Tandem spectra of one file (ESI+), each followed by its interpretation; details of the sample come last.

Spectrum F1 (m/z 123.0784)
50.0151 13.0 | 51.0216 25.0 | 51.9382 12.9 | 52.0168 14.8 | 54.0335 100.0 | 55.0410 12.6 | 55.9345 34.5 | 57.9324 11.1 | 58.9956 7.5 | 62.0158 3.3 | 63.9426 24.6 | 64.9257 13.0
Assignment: By mass alone: 54.0335 C3H4N+, 52.0168 C3H2N+. Observed at 45 s.

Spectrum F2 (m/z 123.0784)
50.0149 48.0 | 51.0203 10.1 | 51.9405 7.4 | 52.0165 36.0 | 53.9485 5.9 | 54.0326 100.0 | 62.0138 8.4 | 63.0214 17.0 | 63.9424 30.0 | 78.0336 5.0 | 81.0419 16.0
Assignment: By mass alone: 54.0326 C3H4N+, 52.0165 C3H2N+. Observed at 46 s.

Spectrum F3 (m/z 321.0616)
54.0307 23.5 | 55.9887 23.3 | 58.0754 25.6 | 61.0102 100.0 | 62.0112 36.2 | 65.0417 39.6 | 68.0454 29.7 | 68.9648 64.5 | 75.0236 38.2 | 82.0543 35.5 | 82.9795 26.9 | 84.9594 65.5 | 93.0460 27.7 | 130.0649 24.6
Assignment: By mass alone: 130.0649 C9H8N+. Observed at 49 s.

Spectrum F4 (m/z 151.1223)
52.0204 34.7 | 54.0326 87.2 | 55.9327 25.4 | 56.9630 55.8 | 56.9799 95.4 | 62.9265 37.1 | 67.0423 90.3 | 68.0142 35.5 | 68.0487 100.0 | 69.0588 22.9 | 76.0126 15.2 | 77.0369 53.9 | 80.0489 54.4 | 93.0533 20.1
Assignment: Peaks explained: 80.0489 C5H6N+, 77.0369 C6H5+, 68.0487 C4H6N+, 54.0326 C3H4N+. Ion C9H15N2+, likely [M+H]+ of C9H14N2; structure open. Observed at 49 s.
Candidates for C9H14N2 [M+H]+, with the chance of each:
N#CCCCCN1C=CCC1 (in silico), p=7%
N-[3-(prop-2-enylideneamino)propyl]prop-2-en-1-imine, C=CC=NCCCN=CC=C, p=6%
N-[(but-3-en-2-ylideneamino)methyl]but-3-en-2-imine, C=CC(C)=NCN=C(C)C=C, p=5%
not listed, p=82%

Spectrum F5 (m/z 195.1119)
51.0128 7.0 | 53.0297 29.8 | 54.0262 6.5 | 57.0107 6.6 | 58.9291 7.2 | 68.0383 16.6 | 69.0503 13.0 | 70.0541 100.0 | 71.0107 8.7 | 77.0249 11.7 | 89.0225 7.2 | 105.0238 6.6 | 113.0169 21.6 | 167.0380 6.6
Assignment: Ion formula probably C10H15N2O2+. This scan alone may not settle the call. Much of the strong signal is not assigned to this ion. Observed at 51 s.

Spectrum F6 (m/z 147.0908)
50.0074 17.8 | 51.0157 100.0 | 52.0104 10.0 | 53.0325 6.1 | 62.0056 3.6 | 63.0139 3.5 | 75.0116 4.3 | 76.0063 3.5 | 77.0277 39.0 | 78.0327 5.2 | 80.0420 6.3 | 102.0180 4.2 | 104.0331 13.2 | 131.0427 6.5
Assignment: Ion formula probably C9H11N2+. Much of the strong signal is not assigned to this ion. Observed at 54 s.

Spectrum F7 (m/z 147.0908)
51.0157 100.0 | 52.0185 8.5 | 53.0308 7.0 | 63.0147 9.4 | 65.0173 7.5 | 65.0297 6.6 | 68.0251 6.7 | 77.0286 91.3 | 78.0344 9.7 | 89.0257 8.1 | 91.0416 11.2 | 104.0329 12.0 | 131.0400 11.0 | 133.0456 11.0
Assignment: The ion is C9H11N2+. This scan alone may not settle the call. Much of the strong signal is not assigned to this ion. Observed at 55 s.

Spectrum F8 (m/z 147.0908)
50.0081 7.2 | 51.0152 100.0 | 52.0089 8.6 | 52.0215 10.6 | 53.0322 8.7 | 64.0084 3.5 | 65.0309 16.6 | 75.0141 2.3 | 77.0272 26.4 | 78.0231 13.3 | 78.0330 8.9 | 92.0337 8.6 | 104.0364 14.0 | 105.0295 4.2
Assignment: Ion formula probably C9H11N2+. Much of the strong signal is not assigned to this ion. Observed at 55 s.

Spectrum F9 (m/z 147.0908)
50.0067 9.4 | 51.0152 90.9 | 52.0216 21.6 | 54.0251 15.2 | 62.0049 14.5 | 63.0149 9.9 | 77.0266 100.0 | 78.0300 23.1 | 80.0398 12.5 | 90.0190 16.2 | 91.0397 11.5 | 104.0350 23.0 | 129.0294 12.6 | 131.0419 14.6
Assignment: Ion formula probably C9H11N2+. Much of the strong signal is not assigned to this ion. Observed at 56 s.

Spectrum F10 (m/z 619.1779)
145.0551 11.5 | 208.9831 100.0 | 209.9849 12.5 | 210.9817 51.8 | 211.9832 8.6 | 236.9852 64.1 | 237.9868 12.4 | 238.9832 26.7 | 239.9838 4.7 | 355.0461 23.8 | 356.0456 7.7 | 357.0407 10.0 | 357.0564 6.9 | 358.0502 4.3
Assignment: Ranked ion formulas (unconfirmed): C20H37N4O14P2+ (96% of fragment height). Observed at 56 s.

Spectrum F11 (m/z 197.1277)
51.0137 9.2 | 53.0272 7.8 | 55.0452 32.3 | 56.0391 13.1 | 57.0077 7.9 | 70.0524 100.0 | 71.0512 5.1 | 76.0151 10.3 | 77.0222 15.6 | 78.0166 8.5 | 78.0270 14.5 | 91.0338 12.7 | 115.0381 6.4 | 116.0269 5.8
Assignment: Ion formula probably C10H17N2O2+. This scan alone may not settle the call. Observed at 56 s.

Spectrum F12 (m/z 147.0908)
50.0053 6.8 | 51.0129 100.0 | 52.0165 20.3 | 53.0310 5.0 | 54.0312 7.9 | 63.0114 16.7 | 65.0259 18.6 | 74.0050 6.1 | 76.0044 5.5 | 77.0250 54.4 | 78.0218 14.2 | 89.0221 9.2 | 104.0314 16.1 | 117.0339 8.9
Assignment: The ion is C9H11N2+. This ion alone may not settle the call. Much of the strong signal is not assigned to this ion. Observed at 56 s.

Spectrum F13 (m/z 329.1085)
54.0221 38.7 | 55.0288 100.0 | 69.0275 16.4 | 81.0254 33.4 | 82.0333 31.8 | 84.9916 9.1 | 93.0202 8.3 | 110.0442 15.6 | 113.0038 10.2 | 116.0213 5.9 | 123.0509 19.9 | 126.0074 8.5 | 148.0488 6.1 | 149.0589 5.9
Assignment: Ion formula probably C15H18N2NaO5+. This ion alone may not settle the call. Observed at 56 s.

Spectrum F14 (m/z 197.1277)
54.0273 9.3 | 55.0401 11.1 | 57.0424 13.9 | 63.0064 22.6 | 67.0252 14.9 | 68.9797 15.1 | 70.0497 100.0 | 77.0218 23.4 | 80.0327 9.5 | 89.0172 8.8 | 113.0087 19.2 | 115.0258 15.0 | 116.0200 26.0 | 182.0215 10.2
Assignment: Ion formula probably C10H17N2O2+. This scan alone may not settle the call. Much of the strong signal is not assigned to this ion. Observed at 56 s.

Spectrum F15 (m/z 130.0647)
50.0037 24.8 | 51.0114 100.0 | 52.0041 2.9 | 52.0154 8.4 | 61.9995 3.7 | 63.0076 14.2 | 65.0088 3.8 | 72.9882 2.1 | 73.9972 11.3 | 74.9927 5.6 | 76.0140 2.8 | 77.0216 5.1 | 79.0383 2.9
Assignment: Likely Quinoline, c1ccc2ncccc2c1 (C9H7N, [M+H]+). Observed at 57 s.
Candidates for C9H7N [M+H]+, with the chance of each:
Quinoline, c1ccc2ncccc2c1, p=74%
Isoquinoline, c1ccc2cnccc2c1, p=6%
not listed, p=20%

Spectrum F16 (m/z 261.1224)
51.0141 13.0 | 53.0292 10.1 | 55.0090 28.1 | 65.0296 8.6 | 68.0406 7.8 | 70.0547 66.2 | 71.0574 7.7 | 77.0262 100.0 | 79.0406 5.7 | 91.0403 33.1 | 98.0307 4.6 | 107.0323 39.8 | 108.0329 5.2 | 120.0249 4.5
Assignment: The ion is C14H17N2O3+. This scan alone may not settle the call. Much of the strong signal is not assigned to this ion. Observed at 57 s.

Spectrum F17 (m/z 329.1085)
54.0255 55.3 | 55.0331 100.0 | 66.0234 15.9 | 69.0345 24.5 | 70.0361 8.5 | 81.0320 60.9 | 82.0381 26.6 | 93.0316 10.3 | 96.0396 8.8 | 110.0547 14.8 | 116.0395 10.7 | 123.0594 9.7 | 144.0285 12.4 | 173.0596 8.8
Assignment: Ion formula probably C15H18N2NaO5+. This ion alone may not settle the call. Much of the strong signal is not assigned to this ion. Observed at 57 s.

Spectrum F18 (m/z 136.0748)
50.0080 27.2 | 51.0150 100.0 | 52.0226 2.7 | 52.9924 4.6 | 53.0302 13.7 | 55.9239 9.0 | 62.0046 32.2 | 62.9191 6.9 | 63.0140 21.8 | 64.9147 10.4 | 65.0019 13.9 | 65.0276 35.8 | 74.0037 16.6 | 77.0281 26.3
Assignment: Ion formula probably C8H10NO+. This scan alone may not settle the call. Much of the strong signal is not assigned to this ion. Observed at 57 s.

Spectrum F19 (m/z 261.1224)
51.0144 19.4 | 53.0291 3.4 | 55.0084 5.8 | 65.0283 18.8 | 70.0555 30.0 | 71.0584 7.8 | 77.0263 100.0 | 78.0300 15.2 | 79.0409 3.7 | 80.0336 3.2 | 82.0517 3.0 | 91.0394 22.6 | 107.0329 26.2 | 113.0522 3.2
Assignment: Likely cyclo(tyrosyl-prolyl), O=C1NC(Cc2ccc(O)cc2)C(=O)N2CCCC12 or a close isomer (C14H16N2O3, [M+H]+). Likely class: Carboxylic acids and derivatives. This scan alone may not settle the call. Observed at 58 s.
Candidates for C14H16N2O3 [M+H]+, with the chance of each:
cyclo(tyrosyl-prolyl), O=C1NC(Cc2ccc(O)cc2)C(=O)N2CCCC12, p=86%
not listed, p=14%

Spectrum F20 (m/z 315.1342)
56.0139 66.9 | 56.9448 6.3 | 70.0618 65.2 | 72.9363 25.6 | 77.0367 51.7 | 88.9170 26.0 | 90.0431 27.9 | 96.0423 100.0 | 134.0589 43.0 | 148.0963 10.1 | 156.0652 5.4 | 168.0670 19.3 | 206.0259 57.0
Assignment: Ion formula probably C17H19N2O4+. This scan alone may not settle the call. Observed at 58 s.

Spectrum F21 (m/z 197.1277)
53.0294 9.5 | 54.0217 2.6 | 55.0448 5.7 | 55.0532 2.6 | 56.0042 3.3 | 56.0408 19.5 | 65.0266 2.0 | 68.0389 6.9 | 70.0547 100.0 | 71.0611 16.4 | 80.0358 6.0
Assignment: Ion formula probably C10H17N2O2+. This scan alone may not settle the call. Much of the strong signal is not assigned to this ion. Observed at 60 s.

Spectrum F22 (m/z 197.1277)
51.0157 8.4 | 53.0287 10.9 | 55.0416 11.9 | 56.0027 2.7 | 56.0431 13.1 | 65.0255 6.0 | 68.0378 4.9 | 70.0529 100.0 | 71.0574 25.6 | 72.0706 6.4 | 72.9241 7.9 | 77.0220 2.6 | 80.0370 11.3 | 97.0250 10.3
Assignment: Ion formula probably C10H17N2O2+. Likely class: Carboxylic acids and derivatives. This scan alone may not settle the call. Observed at 60 s.
Candidates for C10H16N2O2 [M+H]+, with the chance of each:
2-(pyrrolidine-1-carbonyl)pyrrolidine-1-carbaldehyde, O=CN1CCCC1C(=O)N1CCCC1, p=13%
not listed, p=87%

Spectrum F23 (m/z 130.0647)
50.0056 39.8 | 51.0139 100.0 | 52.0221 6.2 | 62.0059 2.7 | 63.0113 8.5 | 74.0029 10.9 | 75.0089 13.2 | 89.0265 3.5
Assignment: Ion formula probably C9H8N+. Much of the strong signal is not assigned to this ion. Observed at 60 s.

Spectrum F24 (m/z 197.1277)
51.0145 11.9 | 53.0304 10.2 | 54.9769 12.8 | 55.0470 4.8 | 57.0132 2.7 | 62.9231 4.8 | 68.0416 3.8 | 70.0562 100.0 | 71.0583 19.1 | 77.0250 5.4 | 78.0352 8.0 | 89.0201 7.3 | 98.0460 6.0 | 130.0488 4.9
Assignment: Ion formula probably C10H17N2O2+. This scan alone may not settle the call. Much of the strong signal is not assigned to this ion. Observed at 60 s.

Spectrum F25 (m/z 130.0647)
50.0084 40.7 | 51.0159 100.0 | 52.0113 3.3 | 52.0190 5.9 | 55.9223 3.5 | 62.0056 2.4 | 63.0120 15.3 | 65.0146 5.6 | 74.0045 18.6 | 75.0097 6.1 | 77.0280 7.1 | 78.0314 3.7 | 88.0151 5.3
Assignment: Ion formula probably C9H8N+. Much of the strong signal is not assigned to this ion. Observed at 61 s.

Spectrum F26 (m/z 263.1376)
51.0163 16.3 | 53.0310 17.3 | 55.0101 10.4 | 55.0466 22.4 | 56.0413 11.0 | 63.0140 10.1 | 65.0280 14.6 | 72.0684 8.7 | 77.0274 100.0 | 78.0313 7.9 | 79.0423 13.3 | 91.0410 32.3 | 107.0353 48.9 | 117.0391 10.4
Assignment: The ion is C14H19N2O3+. This scan alone may not settle the call. Observed at 61 s.

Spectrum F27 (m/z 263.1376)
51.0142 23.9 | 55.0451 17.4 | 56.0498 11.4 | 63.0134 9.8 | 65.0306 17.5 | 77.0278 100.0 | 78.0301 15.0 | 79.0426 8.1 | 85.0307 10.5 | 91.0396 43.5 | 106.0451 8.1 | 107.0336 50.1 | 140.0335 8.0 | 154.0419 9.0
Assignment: The ion is C14H19N2O3+. This scan alone may not settle the call. Much of the strong signal is not assigned to this ion. Observed at 61 s.

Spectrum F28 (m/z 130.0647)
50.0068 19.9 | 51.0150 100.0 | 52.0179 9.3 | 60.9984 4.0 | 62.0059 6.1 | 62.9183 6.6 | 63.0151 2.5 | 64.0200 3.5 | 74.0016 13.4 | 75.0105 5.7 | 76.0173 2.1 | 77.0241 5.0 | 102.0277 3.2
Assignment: Ion formula probably C9H8N+. Much of the strong signal is not assigned to this ion. Observed at 61 s.

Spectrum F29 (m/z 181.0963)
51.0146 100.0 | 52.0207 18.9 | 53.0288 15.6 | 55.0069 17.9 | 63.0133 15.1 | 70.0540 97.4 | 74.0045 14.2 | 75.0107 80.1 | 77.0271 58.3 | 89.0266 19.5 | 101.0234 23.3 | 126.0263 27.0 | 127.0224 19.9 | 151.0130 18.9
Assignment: Ion formula probably C9H13N2O2+. This ion alone may not settle the call. Much of the strong signal is not assigned to this ion. Observed at 61 s.

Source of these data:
Organism: Antarctic bacteria
Acquired on: Agilent QTOF
Medium: YES
Dataset: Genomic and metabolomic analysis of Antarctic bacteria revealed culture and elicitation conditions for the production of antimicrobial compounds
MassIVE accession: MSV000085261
